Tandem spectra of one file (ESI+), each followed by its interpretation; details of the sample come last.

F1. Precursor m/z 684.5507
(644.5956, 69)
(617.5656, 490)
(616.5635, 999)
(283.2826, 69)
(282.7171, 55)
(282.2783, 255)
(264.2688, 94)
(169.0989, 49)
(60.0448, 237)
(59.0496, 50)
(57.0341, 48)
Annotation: By mass alone: 60.0448 C2H6NO+, 59.0496 C3H7O+. RT = 6.7 min

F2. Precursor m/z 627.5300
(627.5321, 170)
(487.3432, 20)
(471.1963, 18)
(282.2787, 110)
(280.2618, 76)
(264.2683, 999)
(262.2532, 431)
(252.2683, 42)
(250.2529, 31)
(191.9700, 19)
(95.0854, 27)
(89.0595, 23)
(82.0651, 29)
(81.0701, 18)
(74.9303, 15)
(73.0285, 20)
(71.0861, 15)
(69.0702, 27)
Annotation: Formula candidates: C36H71N2O6+ 0.42. RT = 6.7 min

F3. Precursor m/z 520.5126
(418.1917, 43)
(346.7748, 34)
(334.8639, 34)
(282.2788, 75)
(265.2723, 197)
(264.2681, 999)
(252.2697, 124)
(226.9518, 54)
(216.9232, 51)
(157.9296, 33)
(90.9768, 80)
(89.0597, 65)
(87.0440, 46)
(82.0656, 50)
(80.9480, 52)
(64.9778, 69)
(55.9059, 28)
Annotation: Ion formula probably C34H66NO2+. Another ion of the same compound would help confirm this. Estimated probability 0.71. RT = 6.8 min.
Annotated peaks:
82.0656 = C5H8N+
87.0440 = C4H7O2+
252.2697 = C17H34N+
264.2681 = C18H34N+
282.2788 = C18H36NO+

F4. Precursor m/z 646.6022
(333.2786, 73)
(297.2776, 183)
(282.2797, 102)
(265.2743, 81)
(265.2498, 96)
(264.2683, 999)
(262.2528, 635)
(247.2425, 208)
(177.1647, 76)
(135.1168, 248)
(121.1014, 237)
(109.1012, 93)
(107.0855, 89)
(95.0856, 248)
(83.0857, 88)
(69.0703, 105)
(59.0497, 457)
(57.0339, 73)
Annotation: Formula candidates: C38H80NO6+ 0.10. By mass alone: 135.1168 C10H15+, 121.1014 C9H13+, 109.1012 C8H13+, 107.0855 C8H11+, 95.0856 C7H11+, 83.0857 C6H11+, 69.0703 C5H9+, 59.0497 C3H7O+, 57.0339 C3H5O+. RT = 7.0 min

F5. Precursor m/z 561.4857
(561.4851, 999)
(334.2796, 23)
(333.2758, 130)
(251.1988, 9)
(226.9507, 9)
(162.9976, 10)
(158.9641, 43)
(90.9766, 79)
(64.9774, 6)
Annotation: Composition C34H66NaO4+; not identified further. Another ion of the same compound would help confirm this. RT = 7.0 min

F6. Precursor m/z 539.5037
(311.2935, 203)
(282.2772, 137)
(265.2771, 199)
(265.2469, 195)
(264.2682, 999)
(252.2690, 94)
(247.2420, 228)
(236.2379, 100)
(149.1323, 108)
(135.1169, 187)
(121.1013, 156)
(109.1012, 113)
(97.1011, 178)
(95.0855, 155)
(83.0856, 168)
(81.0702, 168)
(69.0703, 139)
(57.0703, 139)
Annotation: By mass alone: 149.1323 C11H17+, 135.1169 C10H15+, 121.1013 C9H13+, 109.1012 C8H13+, 97.1011 C7H13+, 95.0855 C7H11+, 83.0856 C6H11+, 81.0702 C6H9+, 69.0703 C5H9+, 57.0703 C4H9+. RT = 7.0 min

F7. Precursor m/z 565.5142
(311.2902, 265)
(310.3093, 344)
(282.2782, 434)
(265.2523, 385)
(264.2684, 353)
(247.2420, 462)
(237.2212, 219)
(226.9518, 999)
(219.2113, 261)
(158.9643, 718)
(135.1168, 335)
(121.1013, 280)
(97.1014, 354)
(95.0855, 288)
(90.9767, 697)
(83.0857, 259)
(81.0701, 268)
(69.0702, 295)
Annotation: By mass alone: 135.1168 C10H15+, 121.1013 C9H13+, 97.1014 C7H13+, 95.0855 C7H11+, 83.0857 C6H11+, 81.0701 C6H9+, 69.0702 C5H9+. RT = 7.2 min

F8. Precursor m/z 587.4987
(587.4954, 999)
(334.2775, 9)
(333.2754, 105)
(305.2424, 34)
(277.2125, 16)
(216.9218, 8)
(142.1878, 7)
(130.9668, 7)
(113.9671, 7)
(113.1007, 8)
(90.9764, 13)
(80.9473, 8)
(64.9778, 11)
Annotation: Formula candidates: C33H67N2O6+ 0.17. RT = 7.2 min

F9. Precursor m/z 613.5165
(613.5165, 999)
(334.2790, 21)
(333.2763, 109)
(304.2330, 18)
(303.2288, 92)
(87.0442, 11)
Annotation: [M+Na]+ of C38H70O4; a weak lead is 14-[(9Z,12Z)-octadeca-9,12-dienoyl]oxyicosanoic acid, CCCCCC=CCC=CCCCCCCCC(=O)OC(CCCCCC)CCCCCCCCCCCCC(=O)O or something close to it. Estimated probability 0.52. RT = 7.2 min.
Annotated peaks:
87.0442 = C4H7O2+
303.2288 = C18H32NaO2+
613.5165 = C38H70NaO4+ precursor
Candidates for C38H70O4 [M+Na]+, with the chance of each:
0.14 CCCCCCCCC=CCCCCCCCCCC(=O)OC(CC=CCCCCCCCC(=O)O)CCCCCC
0.09 FAHFA 38:2, CCCCCCCCC=CCCCCCCCCCC(=O)OC(C=CCCCCCCCC)CCCCCCC(=O)O
0.08 9-[(9Z,12Z)-octadeca-9,12-dienoyl]oxyicosanoic acid, CCCCCC=CCC=CCCCCCCCC(=O)OC(CCCCCCCCCCC)CCCCCCCC(=O)O
0.07 14-[(9Z,12Z)-octadeca-9,12-dienoyl]oxyicosanoic acid, CCCCCC=CCC=CCCCCCCCC(=O)OC(CCCCCC)CCCCCCCCCCCCC(=O)O
0.06 10-[(9Z,12Z)-octadeca-9,12-dienoyl]oxyicosanoic acid, CCCCCC=CCC=CCCCCCCCC(=O)OC(CCCCCCCCCC)CCCCCCCCC(=O)O
0.56 not listed

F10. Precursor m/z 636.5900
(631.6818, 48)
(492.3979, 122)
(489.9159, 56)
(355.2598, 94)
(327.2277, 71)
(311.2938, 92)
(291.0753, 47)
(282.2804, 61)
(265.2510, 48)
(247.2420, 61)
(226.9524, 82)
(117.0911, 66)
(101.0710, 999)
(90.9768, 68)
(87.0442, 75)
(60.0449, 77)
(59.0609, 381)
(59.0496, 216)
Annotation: By mass alone: 101.0710 C4H9N2O+, 87.0442 C4H7O2+, 60.0449 C2H6NO+, 59.0609 C2H7N2+, 59.0496 C3H7O+. RT = 7.3 min

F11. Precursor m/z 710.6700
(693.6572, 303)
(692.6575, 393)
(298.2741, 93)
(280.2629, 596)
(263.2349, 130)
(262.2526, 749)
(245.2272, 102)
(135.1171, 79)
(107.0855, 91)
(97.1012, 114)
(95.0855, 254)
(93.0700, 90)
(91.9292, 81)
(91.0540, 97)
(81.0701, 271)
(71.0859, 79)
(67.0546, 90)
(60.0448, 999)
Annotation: C44H88NO5+; most likely C44H87NO5 as [M+H]+. No structure assigned. Estimated probability 0.84. RT = 7.3 min.
Annotated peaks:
60.0448 = C2H6NO+
67.0546 = C5H7+
71.0859 = C5H11+
81.0701 = C6H9+
91.0540 = C7H7+
93.0700 = C7H9+
95.0855 = C7H11+
97.1012 = C7H13+
107.0855 = C8H11+
135.1171 = C10H15+
245.2272 = C18H29+
262.2526 = C18H32N+
280.2629 = C18H34NO+
298.2741 = C18H36NO2+
692.6575 = C44H86NO4+ (H2O lost)

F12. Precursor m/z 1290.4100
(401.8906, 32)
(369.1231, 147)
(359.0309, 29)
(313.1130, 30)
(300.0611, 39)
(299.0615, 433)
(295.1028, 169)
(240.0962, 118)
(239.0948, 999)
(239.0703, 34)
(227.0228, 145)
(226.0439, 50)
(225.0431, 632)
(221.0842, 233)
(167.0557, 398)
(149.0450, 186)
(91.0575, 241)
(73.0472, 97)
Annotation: Reads as siloxane background ion. Estimated probability 0.95. RT = 7.3 min

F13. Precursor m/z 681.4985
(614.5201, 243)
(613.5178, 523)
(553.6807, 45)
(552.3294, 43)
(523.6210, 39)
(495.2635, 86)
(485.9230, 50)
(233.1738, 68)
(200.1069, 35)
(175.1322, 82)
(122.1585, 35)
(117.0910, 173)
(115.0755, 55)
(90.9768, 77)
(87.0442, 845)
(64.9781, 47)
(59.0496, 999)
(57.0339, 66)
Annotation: By mass alone: 87.0442 C4H7O2+, 59.0496 C3H7O+, 57.0339 C3H5O+. RT = 7.3 min

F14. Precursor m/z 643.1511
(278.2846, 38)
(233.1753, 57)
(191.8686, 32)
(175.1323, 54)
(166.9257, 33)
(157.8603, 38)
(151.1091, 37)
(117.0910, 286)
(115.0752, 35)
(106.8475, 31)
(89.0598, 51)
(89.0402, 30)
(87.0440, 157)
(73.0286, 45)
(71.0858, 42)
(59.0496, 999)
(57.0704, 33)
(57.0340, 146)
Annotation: Formula candidates: C27H31O18+ 0.66. Top candidate: [M+H]+ of C27H30O18. Assuming C27H31O18+: assigned ions: 175.1323 C9H19O3+, 117.0910 C6H13O2+, 89.0598 C4H9O2+, 87.0440 C4H7O2+, 73.0286 C3H5O2+, 71.0858 C5H11+, 59.0496 C3H7O+, 57.0340 C3H5O+. RT = 7.3 min

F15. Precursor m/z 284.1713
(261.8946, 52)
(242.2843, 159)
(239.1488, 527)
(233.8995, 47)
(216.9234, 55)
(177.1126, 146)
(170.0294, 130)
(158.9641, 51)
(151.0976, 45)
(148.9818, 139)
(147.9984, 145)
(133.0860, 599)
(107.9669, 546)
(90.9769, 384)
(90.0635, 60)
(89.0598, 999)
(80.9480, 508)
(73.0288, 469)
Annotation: C11H26NO7+; most likely C11H22O7 as [M+NH4]+. No structure assigned. Class: Carboxylic acids and derivatives. Estimated probability 0.87. RT = 7.3 min.
Annotated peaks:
73.0288 = C3H5O2+
89.0598 = C4H9O2+
133.0860 = C6H13O3+
151.0976 = C6H15O4+
170.0294 = C3H8NO7+
177.1126 = C8H17O4+
239.1488 = C10H23O6+ (CH3NO lost)
Candidates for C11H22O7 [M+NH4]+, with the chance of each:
0.18 O=COCCOCCOCCOCCOCCO (in silico)
0.82 not listed

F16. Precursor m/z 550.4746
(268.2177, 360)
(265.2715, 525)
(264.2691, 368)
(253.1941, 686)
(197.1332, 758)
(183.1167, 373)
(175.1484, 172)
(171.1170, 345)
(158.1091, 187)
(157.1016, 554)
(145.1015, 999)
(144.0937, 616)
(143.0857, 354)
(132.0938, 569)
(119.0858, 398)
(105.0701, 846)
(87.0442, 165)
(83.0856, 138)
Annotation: Formula candidates: C34H65NO2P+ 0.19. By mass alone: 171.1170 C13H15+, 157.1016 C12H13+, 145.1015 C11H13+, 143.0857 C11H11+, 119.0858 C9H11+, 105.0701 C8H9+, 87.0442 C4H7O2+, 83.0856 C6H11+. RT = 7.4 min

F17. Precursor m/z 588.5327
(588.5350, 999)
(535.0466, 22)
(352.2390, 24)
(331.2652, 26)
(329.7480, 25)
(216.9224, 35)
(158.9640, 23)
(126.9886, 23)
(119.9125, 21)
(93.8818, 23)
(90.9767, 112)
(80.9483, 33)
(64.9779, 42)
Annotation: Ion formula probably C36H71NNaO3+. Another ion of the same compound would help confirm this. RT = 7.4 min

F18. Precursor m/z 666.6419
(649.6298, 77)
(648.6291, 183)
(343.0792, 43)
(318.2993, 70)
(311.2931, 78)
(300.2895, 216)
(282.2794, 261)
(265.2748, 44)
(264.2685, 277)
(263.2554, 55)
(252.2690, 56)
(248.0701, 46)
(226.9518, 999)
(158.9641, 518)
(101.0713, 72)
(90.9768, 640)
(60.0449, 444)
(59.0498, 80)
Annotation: Losses from the precursor: H2O to 648.6291. By mass alone: 101.0713 C4H9N2O+, 60.0449 C2H6NO+, 59.0498 C3H7O+. RT = 7.5 min

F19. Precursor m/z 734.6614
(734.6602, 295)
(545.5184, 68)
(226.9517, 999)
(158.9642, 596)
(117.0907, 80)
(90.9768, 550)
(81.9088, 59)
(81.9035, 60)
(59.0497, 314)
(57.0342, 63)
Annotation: Composition C44H89NNaO5+; not identified further. Another ion of the same compound would help confirm this. Some main peaks are unassigned, so the spectrum may be mixed. RT = 7.6 min

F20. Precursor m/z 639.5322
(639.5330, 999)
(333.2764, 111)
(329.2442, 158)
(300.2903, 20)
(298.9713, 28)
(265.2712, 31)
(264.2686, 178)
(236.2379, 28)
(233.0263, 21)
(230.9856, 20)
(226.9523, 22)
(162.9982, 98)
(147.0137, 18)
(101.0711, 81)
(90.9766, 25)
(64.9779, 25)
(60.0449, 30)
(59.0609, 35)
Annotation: By mass alone: 101.0711 C4H9N2O+, 60.0449 C2H6NO+, 59.0609 C2H7N2+. RT = 7.6 min

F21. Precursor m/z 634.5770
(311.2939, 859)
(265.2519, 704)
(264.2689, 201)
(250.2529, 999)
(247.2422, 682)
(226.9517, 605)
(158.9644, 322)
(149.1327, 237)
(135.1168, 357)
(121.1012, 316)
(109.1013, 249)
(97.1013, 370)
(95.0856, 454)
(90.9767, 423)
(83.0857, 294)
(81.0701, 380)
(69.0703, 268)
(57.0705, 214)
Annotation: Ion formula probably C40H76NO4+. Estimated probability 0.63. RT = 7.6 min.
Annotated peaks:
57.0705 = C4H9+
69.0703 = C5H9+
81.0701 = C6H9+
83.0857 = C6H11+
95.0856 = C7H11+
97.1013 = C7H13+
109.1013 = C8H13+
121.1012 = C9H13+
135.1168 = C10H15+
149.1327 = C11H17+
247.2422 = C18H31+
250.2529 = C17H32N+
264.2689 = C18H34N+
265.2519 = C18H33O+
311.2939 = C20H39O2+

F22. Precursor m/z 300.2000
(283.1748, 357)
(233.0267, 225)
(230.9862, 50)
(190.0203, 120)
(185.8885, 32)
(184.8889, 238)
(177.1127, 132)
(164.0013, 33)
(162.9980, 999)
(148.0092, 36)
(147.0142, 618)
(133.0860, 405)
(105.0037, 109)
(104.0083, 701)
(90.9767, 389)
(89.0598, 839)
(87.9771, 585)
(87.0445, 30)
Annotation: Ion formula probably C12H30NO7+. Some main peaks are unassigned, so the spectrum may be mixed. RT = 7.6 min

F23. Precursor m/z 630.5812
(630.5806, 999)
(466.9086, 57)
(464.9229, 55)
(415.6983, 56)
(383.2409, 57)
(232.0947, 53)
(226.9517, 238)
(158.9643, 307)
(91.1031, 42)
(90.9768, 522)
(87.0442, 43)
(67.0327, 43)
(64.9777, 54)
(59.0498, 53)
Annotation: Reads as inorganic or metal-containing ion. Estimated probability 0.80. RT = 7.6 min

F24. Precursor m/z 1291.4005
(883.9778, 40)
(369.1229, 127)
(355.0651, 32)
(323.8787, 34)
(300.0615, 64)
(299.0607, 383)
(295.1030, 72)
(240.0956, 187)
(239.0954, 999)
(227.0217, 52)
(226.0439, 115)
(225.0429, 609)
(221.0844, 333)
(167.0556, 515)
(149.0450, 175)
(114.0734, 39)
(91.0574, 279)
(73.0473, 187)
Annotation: Reads as siloxane background ion. Estimated probability 0.95. RT = 7.6 min

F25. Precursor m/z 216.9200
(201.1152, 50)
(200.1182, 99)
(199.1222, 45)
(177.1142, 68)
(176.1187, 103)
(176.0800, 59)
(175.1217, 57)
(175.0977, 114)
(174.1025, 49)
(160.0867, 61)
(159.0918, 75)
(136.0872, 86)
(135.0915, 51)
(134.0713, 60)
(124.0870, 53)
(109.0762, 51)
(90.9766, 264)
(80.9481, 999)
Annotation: Reads as inorganic or metal-containing ion. This scan alone may not settle the call. Estimated probability 0.77. RT = 7.7 min

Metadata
Organism: Homo sapiens
Mass spectrometer: Q Exactive
Sample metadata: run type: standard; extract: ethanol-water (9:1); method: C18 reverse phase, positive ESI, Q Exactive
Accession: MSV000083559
